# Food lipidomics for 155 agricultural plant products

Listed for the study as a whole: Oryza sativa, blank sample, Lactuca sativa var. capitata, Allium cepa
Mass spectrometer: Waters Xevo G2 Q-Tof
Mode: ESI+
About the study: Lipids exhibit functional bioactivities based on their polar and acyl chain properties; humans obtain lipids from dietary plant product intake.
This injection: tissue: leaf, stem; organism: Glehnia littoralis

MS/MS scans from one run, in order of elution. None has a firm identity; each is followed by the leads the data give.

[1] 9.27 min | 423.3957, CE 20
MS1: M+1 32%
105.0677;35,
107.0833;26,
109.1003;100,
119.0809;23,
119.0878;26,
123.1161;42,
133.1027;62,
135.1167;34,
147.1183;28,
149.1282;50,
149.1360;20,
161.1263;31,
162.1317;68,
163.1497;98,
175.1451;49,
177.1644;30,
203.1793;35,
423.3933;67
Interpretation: Low-mass fragments fit 135.1167 C10H15+, 123.1161 C9H15+, 119.0809 C4H11N2O2+.

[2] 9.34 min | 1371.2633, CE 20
397.3820;100 [C29H49+],
398.3841;25,
694.6420;22,
695.6497;11
Interpretation: Likely SE 29:1/18:2, CCCCCC=CCC=CCCCCCCCC(=O)OC1CCC2(C)C(=CCC3C2CCC2(C)C(C(C)CCC(CC)C(C)C)CCC32)C1 or a close isomer (C47H80O2, [2M+NH4]+). Class: Steroids and steroid derivatives. Another ion of the same compound would help confirm this. Estimated probability 0.89.

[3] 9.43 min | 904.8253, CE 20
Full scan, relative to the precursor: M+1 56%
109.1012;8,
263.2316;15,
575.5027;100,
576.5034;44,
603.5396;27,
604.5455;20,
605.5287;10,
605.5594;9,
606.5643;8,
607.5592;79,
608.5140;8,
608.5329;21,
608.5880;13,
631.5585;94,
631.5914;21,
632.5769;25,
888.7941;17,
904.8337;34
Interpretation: Ion formula C57H110NO6+; adduct and structure open. A better scan would help confirm this.

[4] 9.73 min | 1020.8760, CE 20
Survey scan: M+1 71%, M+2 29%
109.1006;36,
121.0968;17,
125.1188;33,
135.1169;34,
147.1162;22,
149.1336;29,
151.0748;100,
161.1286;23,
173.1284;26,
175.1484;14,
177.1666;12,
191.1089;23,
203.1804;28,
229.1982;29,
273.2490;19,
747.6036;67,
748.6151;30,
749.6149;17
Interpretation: Low-mass fragments fit 147.1162 C11H15+, 135.1169 C10H15+, 109.1006 C8H13+.

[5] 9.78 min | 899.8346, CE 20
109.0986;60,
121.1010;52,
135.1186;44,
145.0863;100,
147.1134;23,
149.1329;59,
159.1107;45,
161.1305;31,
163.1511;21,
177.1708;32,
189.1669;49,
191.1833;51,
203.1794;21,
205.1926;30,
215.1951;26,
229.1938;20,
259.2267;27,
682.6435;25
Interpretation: Low-mass fragments fit 149.1329 C11H17+, 145.0863 C7H13O3+.

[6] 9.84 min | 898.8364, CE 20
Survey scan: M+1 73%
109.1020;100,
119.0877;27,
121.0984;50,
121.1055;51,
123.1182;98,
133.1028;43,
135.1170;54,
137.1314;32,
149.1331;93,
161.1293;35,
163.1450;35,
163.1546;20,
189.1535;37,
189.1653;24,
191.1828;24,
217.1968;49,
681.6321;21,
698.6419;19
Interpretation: Low-mass fragments fit 163.1546 C6H19N4O+, 149.1331 C11H17+, 135.1170 C10H15+, 109.1020 C8H13+.

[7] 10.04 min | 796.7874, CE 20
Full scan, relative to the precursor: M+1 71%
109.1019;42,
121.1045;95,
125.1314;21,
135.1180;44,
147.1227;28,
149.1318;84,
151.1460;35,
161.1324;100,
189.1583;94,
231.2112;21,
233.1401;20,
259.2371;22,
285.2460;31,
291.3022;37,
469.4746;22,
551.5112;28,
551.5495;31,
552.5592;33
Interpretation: Ion formula probably C54H102NO2+.

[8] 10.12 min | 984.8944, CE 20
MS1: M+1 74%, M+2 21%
107.0798;7,
249.2656;19,
263.2255;6,
301.2567;5,
319.2426;9 [C24H31+],
425.3904;5,
599.4315;5,
599.4996;83 [C39H67O4+],
600.4938;48 [C38H66NO4+],
685.6115;5 [C45H81O4+],
687.6074;40,
687.6313;100 [C45H83O4+],
688.6251;60 [C44H82NO4+],
689.6476;9 [C45H85O4+],
949.8652;9,
967.8625;22 [C63H115O6+ loss of NH3],
968.8711;22 [C63H116O6+•],
984.8889;19 [C63H118NO6+ (precursor)]
Interpretation: Ion formula C63H118NO6+; adduct and structure open. Class: Glycerolipids. A better scan would help confirm this. Estimated probability 0.97.

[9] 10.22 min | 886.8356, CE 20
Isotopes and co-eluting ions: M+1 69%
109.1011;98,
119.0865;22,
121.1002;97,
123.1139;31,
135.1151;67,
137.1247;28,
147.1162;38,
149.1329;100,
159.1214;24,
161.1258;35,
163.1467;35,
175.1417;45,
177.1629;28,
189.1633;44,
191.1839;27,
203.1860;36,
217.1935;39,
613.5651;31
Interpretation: Low-mass fragments fit 149.1329 C11H17+, 147.1162 C11H15+, 119.0865 C9H11+, 109.1011 C8H13+.

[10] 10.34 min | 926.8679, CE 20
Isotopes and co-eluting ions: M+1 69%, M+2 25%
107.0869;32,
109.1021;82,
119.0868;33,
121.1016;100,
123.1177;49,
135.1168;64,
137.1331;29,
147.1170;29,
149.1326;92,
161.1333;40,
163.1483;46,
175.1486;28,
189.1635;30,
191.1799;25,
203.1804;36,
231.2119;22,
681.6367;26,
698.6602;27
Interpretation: Low-mass fragments fit 163.1483 C12H19+, 161.1333 C12H17+, 149.1326 C11H17+, 147.1170 C11H15+, 137.1331 C10H17+, 135.1168 C10H15+, 123.1177 C9H15+, 109.1021 C8H13+.

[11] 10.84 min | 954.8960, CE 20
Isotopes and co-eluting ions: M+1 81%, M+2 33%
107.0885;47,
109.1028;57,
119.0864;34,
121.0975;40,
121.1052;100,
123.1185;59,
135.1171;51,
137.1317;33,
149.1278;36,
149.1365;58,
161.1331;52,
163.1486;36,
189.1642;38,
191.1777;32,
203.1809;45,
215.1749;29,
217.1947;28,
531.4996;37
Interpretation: Low-mass fragments fit 163.1486 C12H19+, 161.1331 C12H17+, 149.1278 C6H17N2O2+, 135.1171 C10H15+, 119.0864 C9H11+.

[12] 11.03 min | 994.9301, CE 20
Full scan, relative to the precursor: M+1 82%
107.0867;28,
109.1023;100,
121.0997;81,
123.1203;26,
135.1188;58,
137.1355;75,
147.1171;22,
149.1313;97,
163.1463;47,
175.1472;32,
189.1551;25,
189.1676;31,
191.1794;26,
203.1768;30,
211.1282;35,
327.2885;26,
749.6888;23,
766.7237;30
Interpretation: Ion formula probably C69H120NO2+. A better scan would help confirm this. Much of the strong signal is not assigned to this ion.
